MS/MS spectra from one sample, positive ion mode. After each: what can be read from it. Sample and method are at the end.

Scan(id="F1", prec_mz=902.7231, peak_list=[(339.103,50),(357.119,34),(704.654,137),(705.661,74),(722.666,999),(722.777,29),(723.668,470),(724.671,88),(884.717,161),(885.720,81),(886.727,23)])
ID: Precursor loses H2O to 884.717, C6H12O6 to 722.666. Formula: undetermined. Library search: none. Retention 1059 s.

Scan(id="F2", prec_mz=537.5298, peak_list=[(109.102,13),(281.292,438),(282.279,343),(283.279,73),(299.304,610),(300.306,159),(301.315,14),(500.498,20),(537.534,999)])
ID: Tentatively N-[2-(hexadecanoylamino)ethyl]hexadecanamide, CCCCCCCCCCCCCCCC(=O)NCCNC(=O)CCCCCCCCCCCCCCC or a related isomer (C34H68N2O2, [M+H]+). Estimated probability 0.66. Retention 1069 s.
Structure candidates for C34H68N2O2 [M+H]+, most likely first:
N-[2-(hexadecanoylamino)ethyl]hexadecanamide, CCCCCCCCCCCCCCCC(=O)NCCNC(=O)CCCCCCCCCCCCCCC 0.66
none of these 0.34
Fragment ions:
537.534: precursor
299.304: C18H39N2O+
282.279: C18H36NO+
281.292: C18H37N2+

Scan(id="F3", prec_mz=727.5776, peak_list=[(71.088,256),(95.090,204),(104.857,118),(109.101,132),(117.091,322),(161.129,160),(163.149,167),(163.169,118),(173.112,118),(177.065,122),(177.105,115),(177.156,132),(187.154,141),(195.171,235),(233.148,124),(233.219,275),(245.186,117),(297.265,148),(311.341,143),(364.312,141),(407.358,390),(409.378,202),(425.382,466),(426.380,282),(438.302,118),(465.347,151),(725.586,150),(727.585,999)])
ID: Small ions: 163.149 C12H19+. Formula: undetermined. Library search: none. Retention 1077 s.

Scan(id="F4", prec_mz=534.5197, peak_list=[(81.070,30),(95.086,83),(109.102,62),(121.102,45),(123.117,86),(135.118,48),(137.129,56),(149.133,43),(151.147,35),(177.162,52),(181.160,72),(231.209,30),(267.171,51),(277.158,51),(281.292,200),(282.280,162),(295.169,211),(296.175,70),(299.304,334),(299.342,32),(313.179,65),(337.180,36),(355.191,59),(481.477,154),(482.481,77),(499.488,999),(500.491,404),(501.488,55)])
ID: Small ions: 123.117 C9H15+, 109.102 C8H13+, 95.086 C7H11+. Formula: undetermined. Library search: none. Retention 1080 s.

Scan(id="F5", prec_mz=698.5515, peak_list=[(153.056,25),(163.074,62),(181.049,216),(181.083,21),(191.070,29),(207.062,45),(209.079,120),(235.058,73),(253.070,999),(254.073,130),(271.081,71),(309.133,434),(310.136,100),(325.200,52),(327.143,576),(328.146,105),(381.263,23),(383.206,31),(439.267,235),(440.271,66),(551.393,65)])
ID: Likely formula C40H72O8 ([M+NH4]+, ion C40H76NO8+). This scan alone may not settle the call. Estimated probability 0.79. Retention 1091 s.
Fragment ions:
327.143: C16H23O7+
325.200: C18H29O5+
309.133: C16H21O6+
271.081: C12H15O7+
253.070: C12H13O6+
235.058: C12H11O5+
209.079: C11H13O4+
207.062: C11H11O4+
181.049: C9H9O4+
163.074: C10H11O2+

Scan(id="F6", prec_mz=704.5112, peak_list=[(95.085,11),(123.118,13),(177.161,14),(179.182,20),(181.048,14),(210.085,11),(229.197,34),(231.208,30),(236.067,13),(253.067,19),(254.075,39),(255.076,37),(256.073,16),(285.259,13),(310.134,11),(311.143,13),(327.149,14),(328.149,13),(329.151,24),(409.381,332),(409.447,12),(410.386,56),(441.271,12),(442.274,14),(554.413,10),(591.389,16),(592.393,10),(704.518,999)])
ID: Tentative formulas, best first: C41H70NO8+ (86% of fragment height). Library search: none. Retention 1095 s.

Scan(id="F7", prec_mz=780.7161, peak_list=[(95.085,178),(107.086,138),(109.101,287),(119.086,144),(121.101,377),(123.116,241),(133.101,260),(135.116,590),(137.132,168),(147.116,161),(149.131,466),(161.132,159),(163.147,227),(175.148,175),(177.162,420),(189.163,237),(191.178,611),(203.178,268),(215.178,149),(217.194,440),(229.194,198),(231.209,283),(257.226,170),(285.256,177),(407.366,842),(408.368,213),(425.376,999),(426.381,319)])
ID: Small ions: 107.086 C8H11+. Formula: undetermined. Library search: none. Retention 1107 s.

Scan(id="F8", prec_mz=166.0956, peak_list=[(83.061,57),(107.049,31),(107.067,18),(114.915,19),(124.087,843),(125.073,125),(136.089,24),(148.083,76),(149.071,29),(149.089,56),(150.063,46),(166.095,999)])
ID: Likely formula C8H11N3O ([M+H]+, ion C8H12N3O+). This scan alone may not settle the call. Estimated probability 0.73. Retention 1112 s.
Fragment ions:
124.087: C6H10N3+ (C2H2O lost)
83.061: C4H7N2+ (C4H5NO lost)

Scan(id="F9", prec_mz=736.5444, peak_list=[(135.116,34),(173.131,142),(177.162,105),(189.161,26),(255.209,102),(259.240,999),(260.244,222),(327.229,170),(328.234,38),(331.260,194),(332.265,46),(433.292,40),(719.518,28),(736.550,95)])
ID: Tentative formulas, best first: C41H74N3O8+ (98% of fragment height). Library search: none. Retention 1123 s.

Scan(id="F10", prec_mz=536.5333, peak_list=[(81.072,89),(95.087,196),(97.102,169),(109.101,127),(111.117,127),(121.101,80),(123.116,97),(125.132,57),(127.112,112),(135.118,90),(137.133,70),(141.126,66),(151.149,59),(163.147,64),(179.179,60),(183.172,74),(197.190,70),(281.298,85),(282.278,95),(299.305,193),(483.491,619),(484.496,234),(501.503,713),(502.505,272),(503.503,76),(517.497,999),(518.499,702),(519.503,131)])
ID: Small ions: 151.149 C11H19+, 137.133 C10H17+, 135.118 C10H15+, 125.132 C9H17+, 121.101 C9H13+, 111.117 C8H15+, 97.102 C7H13+, 95.087 C7H11+. Formula: undetermined. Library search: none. Retention 1128 s.

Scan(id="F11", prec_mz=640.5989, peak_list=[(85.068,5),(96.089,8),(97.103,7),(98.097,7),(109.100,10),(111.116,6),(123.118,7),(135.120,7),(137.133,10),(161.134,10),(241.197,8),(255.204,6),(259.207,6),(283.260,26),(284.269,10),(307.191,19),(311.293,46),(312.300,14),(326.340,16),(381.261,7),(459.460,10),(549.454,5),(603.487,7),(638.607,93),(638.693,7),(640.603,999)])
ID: Small ions: 137.133 C10H17+, 123.118 C9H15+, 111.116 C8H15+, 98.097 C6H12N+. Formula: undetermined. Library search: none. Retention 1155 s.

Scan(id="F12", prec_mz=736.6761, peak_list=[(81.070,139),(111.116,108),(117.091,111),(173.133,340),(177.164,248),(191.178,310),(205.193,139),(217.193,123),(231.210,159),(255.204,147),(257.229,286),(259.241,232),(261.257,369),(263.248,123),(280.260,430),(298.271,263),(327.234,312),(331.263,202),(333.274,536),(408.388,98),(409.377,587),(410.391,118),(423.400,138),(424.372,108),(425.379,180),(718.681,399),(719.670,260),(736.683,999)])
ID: Small ions: 111.116 C8H15+. Formula: undetermined. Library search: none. Retention 1164 s.

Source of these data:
Source given for the study: eudicotyledons
Instrument: Maxis II q-TOF
Preparation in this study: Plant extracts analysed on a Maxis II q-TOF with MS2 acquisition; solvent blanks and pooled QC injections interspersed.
Study: Various plant parts
